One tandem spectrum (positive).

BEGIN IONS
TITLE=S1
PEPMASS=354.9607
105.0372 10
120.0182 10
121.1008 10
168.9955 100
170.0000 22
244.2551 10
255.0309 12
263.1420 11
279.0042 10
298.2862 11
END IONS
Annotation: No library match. No confident formula. Fragments with one fitting formula: 121.1008 C9H13+. Observed at 5.2 min.

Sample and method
Source: Homo sapiens
Acquired on: maXis
Material: cystic fibrosis sputum
Dose: pH 8.5
Clinical group: cystic fibrosis
Treatment: culture in medium at set pH
Title: WinCF pH Experiment Dec 2015
